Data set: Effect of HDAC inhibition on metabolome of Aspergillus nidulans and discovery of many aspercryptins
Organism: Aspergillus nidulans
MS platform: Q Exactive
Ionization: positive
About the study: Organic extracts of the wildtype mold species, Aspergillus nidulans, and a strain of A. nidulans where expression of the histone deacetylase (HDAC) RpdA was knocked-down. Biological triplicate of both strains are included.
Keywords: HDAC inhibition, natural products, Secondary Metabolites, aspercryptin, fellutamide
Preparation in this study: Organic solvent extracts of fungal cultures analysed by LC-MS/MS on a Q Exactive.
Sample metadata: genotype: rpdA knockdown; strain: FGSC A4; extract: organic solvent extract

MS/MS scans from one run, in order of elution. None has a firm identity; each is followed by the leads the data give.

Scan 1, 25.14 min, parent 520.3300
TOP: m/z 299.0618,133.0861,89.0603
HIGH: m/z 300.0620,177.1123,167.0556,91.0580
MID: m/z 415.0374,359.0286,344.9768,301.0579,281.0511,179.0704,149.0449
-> Fragments with one fitting formula: 149.0449 C5H9O5+, 133.0861 C6H13O3+, 89.0603 C4H9O2+. Formula: undetermined. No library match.

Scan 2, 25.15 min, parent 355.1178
TOP: m/z 355.1175 [C20H19O6+ (precursor)]
HIGH: m/z 179.0703 [C10H11O3+],149.0598 [C9H9O2+],91.0579
MID: m/z 340.0939,337.1078 [C20H17O5+],327.1227 [C19H19O5+],323.0916 [C19H15O5+],312.0992 [C18H16O5+•],295.0965 [C18H15O4+],285.0098,249.1849,103.0758 [C5H11O2+],73.0476
-> Ion C20H19O6+, likely [M+H]+ of C20H18O6; structure open.

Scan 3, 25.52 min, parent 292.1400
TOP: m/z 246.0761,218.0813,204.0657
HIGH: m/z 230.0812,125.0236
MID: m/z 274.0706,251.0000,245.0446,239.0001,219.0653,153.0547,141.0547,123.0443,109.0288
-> Ion formula probably C12H22NO7+.
